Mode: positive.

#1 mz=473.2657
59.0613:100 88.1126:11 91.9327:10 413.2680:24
Small ions: 88.1126 C5H14N+, 59.0613 C2H7N2+. Observed at 9.1 min.

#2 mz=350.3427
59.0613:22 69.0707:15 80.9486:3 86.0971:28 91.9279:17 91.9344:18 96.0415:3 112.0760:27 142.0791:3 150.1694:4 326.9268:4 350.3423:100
Ion C23H44NO+, likely [M+H]+ of C23H43NO; structure open. Observed at 9.1 min.

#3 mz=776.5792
86.0971:15[C5H12N+] 91.9290:19 91.9351:9 125.0005:5[C2H6O4P+] 184.0736:100[C5H15NO4P+] 616.1717:6 776.5685:5
Ion C42H83NO9P+, likely [M+H]+ of C42H82NO9P; structure open. Estimated probability 0.76. Observed at 9.1 min.

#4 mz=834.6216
86.0970:23[C5H12N+] 125.0001:11[C2H6O4P+] 184.0735:100[C5H15NO4P+]
Ion C45H89NO10P+, likely [M+H]+ of C45H88NO10P; structure open. Class: Glycerophospholipids. This scan alone may not settle the call. Estimated probability 0.73. Observed at 9.2 min.

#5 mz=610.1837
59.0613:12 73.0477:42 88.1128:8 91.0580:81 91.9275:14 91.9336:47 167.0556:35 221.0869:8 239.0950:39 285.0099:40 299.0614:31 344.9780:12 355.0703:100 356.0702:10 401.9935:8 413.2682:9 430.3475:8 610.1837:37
Likely siloxane background ion. Estimated probability 0.95. Observed at 9.2 min.

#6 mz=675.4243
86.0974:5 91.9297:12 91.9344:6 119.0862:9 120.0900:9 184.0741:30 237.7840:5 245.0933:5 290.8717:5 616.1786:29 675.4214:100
Small ions: 119.0862 C9H11+, 86.0974 C5H12N+. Observed at 9.3 min.

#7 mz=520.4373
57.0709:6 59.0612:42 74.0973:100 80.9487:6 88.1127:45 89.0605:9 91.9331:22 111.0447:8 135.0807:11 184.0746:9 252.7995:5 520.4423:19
Small ions: 89.0605 C4H9O2+, 88.1127 C5H14N+, 74.0973 C4H12N+, 59.0612 C2H7N2+, 57.0709 C4H9+. Observed at 9.3 min.

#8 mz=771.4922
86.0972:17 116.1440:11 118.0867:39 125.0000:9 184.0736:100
Small ions: 118.0867 C5H12NO2+, 116.1440 C7H18N+, 86.0972 C5H12N+. Observed at 9.3 min.

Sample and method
Organism: Homo sapiens
MS platform: Q-Exactive
Preparation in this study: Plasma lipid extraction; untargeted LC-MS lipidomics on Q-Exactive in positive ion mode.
Clinical group: early-stage lung cancer
Material: plasma
Method: positive mode LC-MS, Q-Exactive
Study: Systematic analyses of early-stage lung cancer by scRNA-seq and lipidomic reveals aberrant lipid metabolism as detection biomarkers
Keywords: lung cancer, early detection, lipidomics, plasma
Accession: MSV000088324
